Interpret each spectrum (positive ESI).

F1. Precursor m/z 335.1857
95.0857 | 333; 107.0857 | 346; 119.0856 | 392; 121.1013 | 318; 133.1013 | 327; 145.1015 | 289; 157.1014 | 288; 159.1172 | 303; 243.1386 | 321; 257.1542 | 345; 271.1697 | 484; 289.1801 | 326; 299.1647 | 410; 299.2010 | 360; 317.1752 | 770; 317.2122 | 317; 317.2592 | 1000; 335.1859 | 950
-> The ion is C19H27O5+. Estimated probability 1.00. Eluted at 7.7 min.
Fragment ions: 95.0857: C7H11+ | 107.0857: C8H11+ | 119.0856: C9H11+ | 121.1013: C9H13+ | 133.1013: C10H13+ | 145.1015: C11H13+ (loss of C8H14O5) | 157.1014: C12H13+ (loss of C7H14O5) | 159.1172: C12H15+ (loss of C7H12O5) | 243.1386: C16H19O2+ (loss of C3H8O3) | 257.1542: C17H21O2+ (loss of C2H6O3) | 271.1697: C18H23O2+ (loss of CH2O2 + H2O) | 289.1801: C18H25O3+ (loss of CH2O2) | 299.1647: C19H23O3+ (loss of 2 H2O) | 317.1752: C19H25O4+ (loss of H2O) | 335.1859: precursor

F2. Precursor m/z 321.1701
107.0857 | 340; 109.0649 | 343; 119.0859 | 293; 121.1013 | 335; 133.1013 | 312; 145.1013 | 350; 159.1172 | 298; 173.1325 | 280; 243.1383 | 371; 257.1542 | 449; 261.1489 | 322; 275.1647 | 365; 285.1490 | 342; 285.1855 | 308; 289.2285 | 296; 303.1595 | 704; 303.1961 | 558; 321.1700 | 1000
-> Ion C18H25O5+, likely [M+H]+ of C18H24O5; structure open. Estimated probability 0.90. Eluted at 7.8 min.
Fragment ions: 107.0857: C8H11+ | 109.0649: C7H9O+ | 119.0859: C9H11+ | 121.1013: C9H13+ | 133.1013: C10H13+ (loss of C8H12O5) | 145.1013: C11H13+ (loss of C7H12O5) | 159.1172: C12H15+ (loss of C6H10O5) | 173.1325: C13H17+ (loss of C5H8O5) | 243.1383: C16H19O2+ (loss of C2H6O3) | 257.1542: C17H21O2+ (loss of CH2O2 + H2O) | 261.1489: C16H21O3+ (loss of C2H4O2) | 275.1647: C17H23O3+ (loss of CH2O2) | 285.1490: C18H21O3+ (loss of 2 H2O) | 303.1595: C18H23O4+ (loss of H2O) | 321.1700: precursor

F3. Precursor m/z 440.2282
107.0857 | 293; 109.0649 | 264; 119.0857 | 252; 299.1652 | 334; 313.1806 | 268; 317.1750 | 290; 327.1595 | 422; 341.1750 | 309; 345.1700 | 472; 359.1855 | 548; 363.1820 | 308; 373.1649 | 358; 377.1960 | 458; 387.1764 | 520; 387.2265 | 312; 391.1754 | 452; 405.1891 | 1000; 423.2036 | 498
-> The ion is C22H34NO8+. Estimated probability 1.00. Eluted at 7.8 min.
Fragment ions: 107.0857: C8H11+ | 109.0649: C7H9O+ | 119.0857: C9H11+ | 299.1652: C19H23O3+ (loss of C3H11NO5) | 313.1806: C20H25O3+ (loss of C2H9NO5) | 317.1750: C19H25O4+ (loss of C3H9NO4) | 327.1595: C20H23O4+ (loss of C2H11NO4) | 341.1750: C21H25O4+ (loss of CH9NO4) | 345.1700: C20H25O5+ (loss of C2H9NO3) | 359.1855: C21H27O5+ (loss of CH7NO3) | 373.1649: C21H25O6+ (loss of CH9NO2) | 377.1960: C21H29O6+ (loss of CH5NO2) | 387.2265: C19H33NO7+• | 391.1754: C21H27O7+ (loss of CH7NO)

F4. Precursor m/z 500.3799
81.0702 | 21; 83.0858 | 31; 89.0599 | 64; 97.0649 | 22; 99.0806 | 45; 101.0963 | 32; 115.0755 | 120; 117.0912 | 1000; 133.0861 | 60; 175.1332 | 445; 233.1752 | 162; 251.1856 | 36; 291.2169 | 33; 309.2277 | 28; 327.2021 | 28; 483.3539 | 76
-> Likely PPG (8), CC(O)COC(C)COC(C)COC(C)COC(C)COC(C)COC(C)COC(C)CO (C24H50O9, [M+NH4]+). Likely class: Organooxygen compounds. Estimated probability 0.76. Eluted at 7.9 min.
Candidates for C24H50O9 [M+NH4]+, with the chance of each: PPG (8), CC(O)COC(C)COC(C)COC(C)COC(C)COC(C)COC(C)COC(C)CO, p=0.76 | OCCCOCCCOCCCOCCCOCCCOCCCOCCCOCCCO, p=0.05 | CC(O)COC(C)COC(C)COC(C)COCC(C)OCC(C)OCC(C)OCC(C)O, p=0.04 | something else, p=0.15
Fragment ions: 89.0599: C4H9O2+ from *COC(C)CO | 99.0806: C6H11O+ | 115.0755: C6H11O2+ | 117.0912: C6H13O2+ | 133.0861: C6H13O3+ | 175.1332: C9H19O3+ | 233.1752: C12H25O4+ | 483.3539: C24H51O9+ (loss of NH3)

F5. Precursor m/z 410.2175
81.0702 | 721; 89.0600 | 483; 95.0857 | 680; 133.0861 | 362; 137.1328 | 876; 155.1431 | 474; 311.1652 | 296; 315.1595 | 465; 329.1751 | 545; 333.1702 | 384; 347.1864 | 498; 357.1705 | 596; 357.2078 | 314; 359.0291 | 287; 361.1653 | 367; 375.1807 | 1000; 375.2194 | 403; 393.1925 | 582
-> Ion C21H32NO7+, likely [M+NH4]+ of C21H28O7; structure open. This scan alone may not settle the call. Estimated probability 0.93. Eluted at 7.9 min.
Fragment ions: 81.0702: C6H9+ | 89.0600: C4H9O2+ | 95.0857: C7H11+ | 133.0861: C6H13O3+ | 137.1328: C10H17+ | 155.1431: C10H19O+ | 311.1652: C20H23O3+ (loss of CH9NO4) | 315.1595: C19H23O4+ (loss of C2H9NO3) | 329.1751: C20H25O4+ (loss of CH7NO3) | 333.1702: C19H25O5+ (loss of C2H7NO2) | 347.1864: C20H27O5+ (loss of CH5NO2) | 357.1705: C21H25O5+ (loss of 2 H2O + NH3) | 361.1653: C20H25O6+ (loss of CH7NO) | 375.1807: C21H27O6+ (loss of H2O + NH3)

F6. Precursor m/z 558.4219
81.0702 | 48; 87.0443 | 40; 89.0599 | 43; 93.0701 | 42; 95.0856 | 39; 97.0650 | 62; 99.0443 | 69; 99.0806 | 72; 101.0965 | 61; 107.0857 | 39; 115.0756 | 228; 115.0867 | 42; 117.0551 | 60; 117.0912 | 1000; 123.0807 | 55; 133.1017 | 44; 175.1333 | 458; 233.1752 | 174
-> Tentatively PPG (9), CC(O)COC(C)COC(C)COC(C)COC(C)COC(C)COC(C)COC(C)COC(C)CO (C27H56O10, [M+NH4]+). Likely class: Organooxygen compounds. Estimated probability 0.64. Eluted at 8.7 min.
Candidates for C27H56O10 [M+NH4]+, with the chance of each: PPG (9), CC(O)COC(C)COC(C)COC(C)COC(C)COC(C)COC(C)COC(C)COC(C)CO, p=0.64 | something else, p=0.36
Fragment ions: 81.0702: C6H9+ | 89.0599: C4H9O2+ | 93.0701: C7H9+ | 97.0650: C6H9O+ | 99.0443: C5H7O2+ | 99.0806: C6H11O+ | 101.0965: C6H13O+ | 115.0756: C6H11O2+ | 117.0551: C5H9O3+ | 117.0912: C6H13O2+ | 123.0807: C8H11O+ | 133.1017: C10H13+ | 175.1333: C9H19O3+ | 233.1752: C12H25O4+

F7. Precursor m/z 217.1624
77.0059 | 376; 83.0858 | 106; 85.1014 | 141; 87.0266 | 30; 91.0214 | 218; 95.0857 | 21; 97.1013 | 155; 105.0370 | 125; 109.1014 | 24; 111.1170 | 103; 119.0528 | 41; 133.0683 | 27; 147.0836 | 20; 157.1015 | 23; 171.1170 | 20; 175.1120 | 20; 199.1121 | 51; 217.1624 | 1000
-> Ion C12H25OS+, likely [M+H]+ of C12H24OS; structure open. This scan alone may not settle the call. Estimated probability 0.85. Eluted at 8.8 min.
Fragment ions: 77.0059: C2H5OS+ (loss of C10H20) | 83.0858: C6H11+ (loss of C6H14OS) | 85.1014: C6H13+ (loss of C6H12OS) | 87.0266: C4H7S+ (loss of C8H18O) | 91.0214: C3H7OS+ (loss of C9H18) | 95.0857: C7H11+ (loss of C5H14OS) | 97.1013: C7H13+ (loss of C5H12OS) | 105.0370: C4H9OS+ (loss of C8H16) | 109.1014: C8H13+ (loss of C4H12OS) | 111.1170: C8H15+ (loss of C4H10OS) | 119.0528: C5H11OS+ (loss of C7H14) | 133.0683: C6H13OS+ (loss of C6H12) | 147.0836: C7H15OS+ (loss of C5H10) | 217.1624: precursor

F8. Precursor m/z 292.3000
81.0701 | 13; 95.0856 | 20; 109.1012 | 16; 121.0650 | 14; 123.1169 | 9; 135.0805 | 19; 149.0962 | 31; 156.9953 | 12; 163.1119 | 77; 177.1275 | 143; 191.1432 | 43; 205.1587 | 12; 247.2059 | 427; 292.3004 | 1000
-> Unassigned. Eluted at 8.9 min.

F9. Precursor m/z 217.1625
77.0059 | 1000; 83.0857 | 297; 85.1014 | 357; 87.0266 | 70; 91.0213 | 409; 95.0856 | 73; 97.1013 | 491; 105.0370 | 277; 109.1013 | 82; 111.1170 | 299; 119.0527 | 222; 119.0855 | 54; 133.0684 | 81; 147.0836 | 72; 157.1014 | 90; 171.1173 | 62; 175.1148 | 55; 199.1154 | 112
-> Ranked ion formulas (unconfirmed): C12H25OS+ (84% of fragment height). Top candidate: [M+H]+ of C12H24OS. If C12H25OS+: main product ions: 175.1148 C9H19OS+, 147.0836 C7H15OS+, 133.0684 C6H13OS+, 119.0527 C5H11OS+, 111.1170 C8H15+, 109.1013 C8H13+, 105.0370 C4H9OS+, 97.1013 C7H13+, 95.0856 C7H11+, 91.0213 C3H7OS+, 87.0266 C4H7S+, 85.1014 C6H13+, 83.0857 C6H11+, 77.0059 C2H5OS+. Eluted at 9.0 min.

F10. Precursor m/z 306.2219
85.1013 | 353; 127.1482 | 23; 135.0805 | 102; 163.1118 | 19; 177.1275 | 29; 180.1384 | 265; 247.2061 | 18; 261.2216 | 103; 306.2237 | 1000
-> By mass alone: 127.1482 C9H19+, 85.1013 C6H13+. Eluted at 9.2 min.

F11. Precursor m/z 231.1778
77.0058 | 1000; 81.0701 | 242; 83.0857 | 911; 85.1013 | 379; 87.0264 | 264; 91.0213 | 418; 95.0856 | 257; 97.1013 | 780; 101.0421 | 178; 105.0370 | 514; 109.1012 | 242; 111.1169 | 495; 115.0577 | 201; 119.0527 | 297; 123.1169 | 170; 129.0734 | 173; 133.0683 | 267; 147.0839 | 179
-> Ranked ion formulas (unconfirmed): C13H27OS+ (97% of fragment height). Top candidate: [M+H]+ of C13H26OS. If C13H27OS+: peaks explained: 147.0839 C7H15OS+, 133.0683 C6H13OS+, 129.0734 C7H13S+, 123.1169 C9H15+, 119.0527 C5H11OS+, 115.0577 C6H11S+, 111.1169 C8H15+, 109.1012 C8H13+, 105.0370 C4H9OS+, 101.0421 C5H9S+, 97.1013 C7H13+, 95.0856 C7H11+, 91.0213 C3H7OS+, 87.0264 C4H7S+, 85.1013 C6H13+, 83.0857 C6H11+, 81.0701 C6H9+, 77.0058 C2H5OS+. Eluted at 9.8 min.

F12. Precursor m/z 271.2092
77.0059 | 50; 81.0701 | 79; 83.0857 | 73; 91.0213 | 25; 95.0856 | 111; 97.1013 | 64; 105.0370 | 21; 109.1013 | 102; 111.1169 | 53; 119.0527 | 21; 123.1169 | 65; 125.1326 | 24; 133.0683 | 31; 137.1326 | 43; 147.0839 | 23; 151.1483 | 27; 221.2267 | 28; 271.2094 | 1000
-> Ion C16H31OS+, likely [M+H]+ of C16H30OS; structure open. Estimated probability 0.88. Eluted at 10.5 min.
Fragment ions: 77.0059: C2H5OS+ (loss of C14H26) | 81.0701: C6H9+ (loss of C10H22OS) | 83.0857: C6H11+ (loss of C10H20OS) | 91.0213: C3H7OS+ (loss of C13H24) | 95.0856: C7H11+ (loss of C9H20OS) | 97.1013: C7H13+ (loss of C9H18OS) | 105.0370: C4H9OS+ (loss of C12H22) | 109.1013: C8H13+ (loss of C8H18OS) | 111.1169: C8H15+ (loss of C8H16OS) | 119.0527: C5H11OS+ (loss of C11H20) | 123.1169: C9H15+ (loss of C7H16OS) | 125.1326: C9H17+ (loss of C7H14OS) | 133.0683: C6H13OS+ (loss of C10H18) | 137.1326: C10H17+ (loss of C6H14OS) | 147.0839: C7H15OS+ (loss of C9H16) | 151.1483: C11H19+ (loss of C5H12OS) | 221.2267: C16H29+ (loss of H2OS) | 271.2094: precursor

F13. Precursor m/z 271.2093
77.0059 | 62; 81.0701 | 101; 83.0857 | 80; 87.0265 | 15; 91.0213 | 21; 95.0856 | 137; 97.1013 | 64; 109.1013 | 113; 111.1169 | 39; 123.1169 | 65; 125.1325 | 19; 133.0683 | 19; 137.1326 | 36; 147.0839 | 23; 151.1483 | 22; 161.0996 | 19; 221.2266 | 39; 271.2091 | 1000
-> Ion C16H31OS+, likely [M+H]+ of C16H30OS; structure open. Estimated probability 0.88. Eluted at 10.7 min.
Fragment ions: 77.0059: C2H5OS+ (loss of C14H26) | 81.0701: C6H9+ (loss of C10H22OS) | 83.0857: C6H11+ (loss of C10H20OS) | 87.0265: C4H7S+ (loss of C12H24O) | 91.0213: C3H7OS+ (loss of C13H24) | 95.0856: C7H11+ (loss of C9H20OS) | 97.1013: C7H13+ (loss of C9H18OS) | 109.1013: C8H13+ (loss of C8H18OS) | 111.1169: C8H15+ (loss of C8H16OS) | 123.1169: C9H15+ (loss of C7H16OS) | 125.1325: C9H17+ (loss of C7H14OS) | 133.0683: C6H13OS+ (loss of C10H18) | 137.1326: C10H17+ (loss of C6H14OS) | 147.0839: C7H15OS+ (loss of C9H16) | 151.1483: C11H19+ (loss of C5H12OS) | 161.0996: C8H17OS+ (loss of C8H14) | 221.2266: C16H29+ (loss of H2OS) | 271.2091: precursor

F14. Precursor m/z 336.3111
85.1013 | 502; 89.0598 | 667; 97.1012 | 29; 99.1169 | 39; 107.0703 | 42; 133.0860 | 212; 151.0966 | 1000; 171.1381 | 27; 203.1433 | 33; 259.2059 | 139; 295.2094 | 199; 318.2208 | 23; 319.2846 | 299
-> Likely Triethylene Glycol Monododecyl Ether, CCCCCCCCCCCCOCCOCCOCCO or a close isomer (C18H38O4, [M+NH4]+). Likely class: Organooxygen compounds. Estimated probability 0.72. Eluted at 10.7 min.
Candidates for C18H38O4 [M+NH4]+, with the chance of each: Triethylene Glycol Monododecyl Ether, CCCCCCCCCCCCOCCOCCOCCO, p=0.72 | 2-[2-[2-(10-methylundecoxy)ethoxy]ethoxy]ethanol, CC(C)CCCCCCCCCOCCOCCOCCO, p=0.06 | 2-[2-[2-(3-methylundecoxy)ethoxy]ethoxy]ethanol, CCCCCCCCC(C)CCOCCOCCOCCO, p=0.05 | 2-[2-[2-(9-methylundecoxy)ethoxy]ethoxy]ethanol, CCC(C)CCCCCCCCOCCOCCOCCO, p=0.04 | 2-[2-[2-(5-methylundecoxy)ethoxy]ethoxy]ethanol, CCCCCCC(C)CCCCOCCOCCOCCO, p=0.03 | something else, p=0.10
Fragment ions: 85.1013: C6H13+ | 107.0703: C4H11O3+ | 151.0966: C6H15O4+ (loss of C12H27N) | 319.2846: C18H39O4+ (loss of NH3)

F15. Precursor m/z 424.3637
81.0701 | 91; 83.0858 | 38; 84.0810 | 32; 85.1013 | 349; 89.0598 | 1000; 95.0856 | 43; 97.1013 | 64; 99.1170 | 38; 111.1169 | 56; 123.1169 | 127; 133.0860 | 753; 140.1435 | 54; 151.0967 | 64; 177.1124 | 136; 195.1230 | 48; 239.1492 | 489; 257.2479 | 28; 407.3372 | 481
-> Likely Laureth-5, CCCCCCCCCCCCOCCOCCOCCOCCOCCO or a close isomer (C22H46O6, [M+NH4]+). Likely class: Organooxygen compounds. Estimated probability 0.81. Eluted at 10.7 min.
Candidates for C22H46O6 [M+NH4]+, with the chance of each: Laureth-5, CCCCCCCCCCCCOCCOCCOCCOCCOCCO, p=0.81 | something else, p=0.19
Fragment ions: 81.0701: C6H9+ | 85.1013: C6H13+ | 95.0856: C7H11+ | 97.1013: C7H13+ | 111.1169: C8H15+ | 123.1169: C9H15+ | 151.0967: C6H15O4+ | 195.1230: C8H19O5+ | 239.1492: C10H23O6+ (loss of C12H27N) | 407.3372: C22H47O6+ (loss of NH3)

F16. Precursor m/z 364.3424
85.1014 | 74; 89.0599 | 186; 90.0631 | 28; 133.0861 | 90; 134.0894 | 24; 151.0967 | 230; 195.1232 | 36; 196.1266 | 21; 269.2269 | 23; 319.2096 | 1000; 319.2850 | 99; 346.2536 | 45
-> Tentative composition C20H46NO4+. Eluted at 10.8 min.

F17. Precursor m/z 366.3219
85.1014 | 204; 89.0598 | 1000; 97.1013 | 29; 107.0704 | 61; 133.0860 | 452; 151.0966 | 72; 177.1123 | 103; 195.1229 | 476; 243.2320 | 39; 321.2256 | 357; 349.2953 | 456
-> Neutral losses: NH3 to 349.2953. By mass alone: 151.0966 C6H15O4+, 133.0860 C6H13O3+, 107.0704 C4H11O3+, 89.0598 C4H9O2+, 85.1014 C6H13+. Commonly read as 133.0860 (polyethylene glycol unit), 89.0598 (polyethylene glycol unit), though other structures fit. Eluted at 10.8 min.

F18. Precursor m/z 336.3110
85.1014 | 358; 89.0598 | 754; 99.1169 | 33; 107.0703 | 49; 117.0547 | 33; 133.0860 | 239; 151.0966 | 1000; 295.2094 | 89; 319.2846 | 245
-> Likely Triethylene Glycol Monododecyl Ether, CCCCCCCCCCCCOCCOCCOCCO or a close isomer (C18H38O4, [M+NH4]+). Likely class: Organooxygen compounds. Estimated probability 0.72. Eluted at 10.8 min.
Candidates for C18H38O4 [M+NH4]+, with the chance of each: Triethylene Glycol Monododecyl Ether, CCCCCCCCCCCCOCCOCCOCCO, p=0.72 | 2-[2-[2-(10-methylundecoxy)ethoxy]ethoxy]ethanol, CC(C)CCCCCCCCCOCCOCCOCCO, p=0.06 | 2-[2-[2-(3-methylundecoxy)ethoxy]ethoxy]ethanol, CCCCCCCCC(C)CCOCCOCCOCCO, p=0.05 | 2-[2-[2-(9-methylundecoxy)ethoxy]ethoxy]ethanol, CCC(C)CCCCCCCCOCCOCCOCCO, p=0.04 | 2-[2-[2-(5-methylundecoxy)ethoxy]ethoxy]ethanol, CCCCCCC(C)CCCCOCCOCCOCCO, p=0.03 | something else, p=0.10
Fragment ions: 85.1014: C6H13+ | 107.0703: C4H11O3+ | 151.0966: C6H15O4+ (loss of C12H27N) | 319.2846: C18H39O4+ (loss of NH3)

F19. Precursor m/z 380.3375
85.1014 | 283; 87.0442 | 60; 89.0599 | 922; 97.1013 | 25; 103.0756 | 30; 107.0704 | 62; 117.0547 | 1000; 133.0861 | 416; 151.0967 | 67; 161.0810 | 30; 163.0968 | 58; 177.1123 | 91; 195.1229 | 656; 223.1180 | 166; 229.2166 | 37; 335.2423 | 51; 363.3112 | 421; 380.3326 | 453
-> Tentatively 3,6,9,12-Tetraoxatetracosan-1-ol, CCCCCCCCCCCCOCCOCCOCCOCCO or a related isomer (C20H42O5, [M+NH4]+). Likely class: Organooxygen compounds. Estimated probability 0.69. Eluted at 10.8 min.
Candidates for C20H42O5 [M+NH4]+, with the chance of each: 3,6,9,12-Tetraoxatetracosan-1-ol, CCCCCCCCCCCCOCCOCCOCCOCCO, p=0.69 | 2-[2-[2-[2-(3-methylundecoxy)ethoxy]ethoxy]ethoxy]ethanol, CCCCCCCCC(C)CCOCCOCCOCCOCCO, p=0.03 | something else, p=0.28
Fragment ions: 85.1014: C6H13+ | 87.0442: C4H7O2+ | 107.0704: C4H11O3+ | 117.0547: C5H9O3+ | 151.0967: C6H15O4+ | 163.0968: C7H15O4+ | 195.1229: C8H19O5+ (loss of C12H27N) | 363.3112: C20H43O5+ (loss of NH3)

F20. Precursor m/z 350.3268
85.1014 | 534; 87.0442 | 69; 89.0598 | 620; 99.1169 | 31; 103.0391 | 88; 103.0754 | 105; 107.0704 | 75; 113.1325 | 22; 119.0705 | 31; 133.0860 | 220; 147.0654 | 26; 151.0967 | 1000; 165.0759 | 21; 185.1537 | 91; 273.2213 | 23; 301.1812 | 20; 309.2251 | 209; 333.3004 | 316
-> Tentatively 2-[2-(2-tridecoxyethoxy)ethoxy]ethanol, CCCCCCCCCCCCCOCCOCCOCCO or a related isomer (C19H40O4, [M+NH4]+). Likely class: Organooxygen compounds. Estimated probability 0.56. Eluted at 10.9 min.
Candidates for C19H40O4 [M+NH4]+, with the chance of each: 2-[2-(2-tridecoxyethoxy)ethoxy]ethanol, CCCCCCCCCCCCCOCCOCCOCCO, p=0.56 | something else, p=0.44
Fragment ions: 85.1014: C6H13+ | 87.0442: C4H7O2+ | 103.0391: C4H7O3+ | 103.0754: C5H11O2+ | 107.0704: C4H11O3+ | 151.0967: C6H15O4+ (loss of C13H29N) | 185.1537: C11H21O2+ (loss of C8H23NO2) | 333.3004: C19H41O4+ (loss of NH3)

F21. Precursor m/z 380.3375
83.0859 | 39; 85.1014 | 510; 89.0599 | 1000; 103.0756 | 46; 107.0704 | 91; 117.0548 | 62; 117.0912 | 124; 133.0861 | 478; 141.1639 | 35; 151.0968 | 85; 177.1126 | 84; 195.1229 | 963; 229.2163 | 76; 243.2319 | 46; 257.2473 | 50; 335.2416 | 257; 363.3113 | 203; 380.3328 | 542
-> Neutral losses: NH3 to 363.3113. By mass alone: 151.0968 C6H15O4+, 133.0861 C6H13O3+, 117.0912 C6H13O2+, 117.0548 C5H9O3+, 107.0704 C4H11O3+, 89.0599 C4H9O2+, 85.1014 C6H13+. Commonly read as 133.0861 (polyethylene glycol unit), 89.0599 (polyethylene glycol unit), though other structures fit. Eluted at 10.9 min.

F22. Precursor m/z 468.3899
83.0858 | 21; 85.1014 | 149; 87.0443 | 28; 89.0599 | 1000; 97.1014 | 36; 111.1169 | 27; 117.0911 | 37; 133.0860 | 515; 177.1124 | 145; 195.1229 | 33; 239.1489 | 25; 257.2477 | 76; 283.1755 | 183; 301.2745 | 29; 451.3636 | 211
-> Ion C24H54NO7+, likely [M+NH4]+ of C24H50O7; structure open. Likely class: Organooxygen compounds. Estimated probability 0.82. Eluted at 11.0 min.
Candidates for C24H50O7 [M+NH4]+, with the chance of each: Hexaethylene glycol monododecyl ether, CCCCCCCCCCCCOCCOCCOCCOCCOCCOCCO, p=0.38 | CCCCCCCCCCC(C)OCCOCCOCCOCCOCCOCCO (in silico), p=0.05 | something else, p=0.57
Fragment ions: 85.1014: C6H13+ | 257.2477: C16H33O2+ | 283.1755: C12H27O7+ (loss of C12H27N) | 451.3636: C24H51O7+ (loss of NH3)

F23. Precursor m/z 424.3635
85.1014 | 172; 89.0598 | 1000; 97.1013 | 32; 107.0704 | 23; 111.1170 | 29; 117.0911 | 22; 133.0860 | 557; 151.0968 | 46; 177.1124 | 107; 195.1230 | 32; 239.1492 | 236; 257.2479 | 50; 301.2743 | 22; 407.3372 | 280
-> Likely Laureth-5, CCCCCCCCCCCCOCCOCCOCCOCCOCCO or a close isomer (C22H46O6, [M+NH4]+). Likely class: Organooxygen compounds. Estimated probability 0.82. Eluted at 11.0 min.
Candidates for C22H46O6 [M+NH4]+, with the chance of each: Laureth-5, CCCCCCCCCCCCOCCOCCOCCOCCOCCO, p=0.82 | something else, p=0.18
Fragment ions: 85.1014: C6H13+ | 151.0968: C6H15O4+ | 239.1492: C10H23O6+ (loss of C12H27N) | 407.3372: C22H47O6+ (loss of NH3)

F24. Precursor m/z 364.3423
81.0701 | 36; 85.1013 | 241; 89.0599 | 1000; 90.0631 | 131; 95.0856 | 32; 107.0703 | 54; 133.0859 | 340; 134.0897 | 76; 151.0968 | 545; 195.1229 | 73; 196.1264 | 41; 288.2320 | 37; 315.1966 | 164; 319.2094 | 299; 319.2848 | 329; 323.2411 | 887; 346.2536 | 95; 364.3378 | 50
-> Tentatively 2-[2-(2-tetradecoxyethoxy)ethoxy]ethanol, CCCCCCCCCCCCCCOCCOCCOCCO or a related isomer (C20H42O4, [M+NH4]+). Likely class: Organooxygen compounds. Estimated probability 0.51. Eluted at 11.0 min.
Candidates for C20H42O4 [M+NH4]+, with the chance of each: 2-[2-(2-tetradecoxyethoxy)ethoxy]ethanol, CCCCCCCCCCCCCCOCCOCCOCCO, p=0.22 | something else, p=0.78
Fragment ions: 85.1013: C6H13+ | 107.0703: C4H11O3+ | 151.0968: C6H15O4+ | 319.2848: C18H39O4+ (loss of C2H7N)

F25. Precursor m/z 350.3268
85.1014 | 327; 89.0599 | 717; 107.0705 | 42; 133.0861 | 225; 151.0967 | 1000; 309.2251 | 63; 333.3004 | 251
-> Tentatively 2-[2-(2-tridecoxyethoxy)ethoxy]ethanol, CCCCCCCCCCCCCOCCOCCOCCO or a related isomer (C19H40O4, [M+NH4]+). Likely class: Organooxygen compounds. Estimated probability 0.57. Eluted at 11.0 min.
Candidates for C19H40O4 [M+NH4]+, with the chance of each: 2-[2-(2-tridecoxyethoxy)ethoxy]ethanol, CCCCCCCCCCCCCOCCOCCOCCO, p=0.57 | something else, p=0.43
Fragment ions: 85.1014: C6H13+ | 107.0705: C4H11O3+ | 151.0967: C6H15O4+ (loss of C13H29N) | 333.3004: C19H41O4+ (loss of NH3)

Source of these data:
Source given for the study: environmental samples
MS platform: Q Exactive
Study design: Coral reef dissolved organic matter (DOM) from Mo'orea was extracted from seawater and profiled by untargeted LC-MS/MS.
Method: Q Exactive LC-MS/MS, PPL extract
Setting: coral reef, Mo'orea
Material: seawater DOM (PPL extract)
Data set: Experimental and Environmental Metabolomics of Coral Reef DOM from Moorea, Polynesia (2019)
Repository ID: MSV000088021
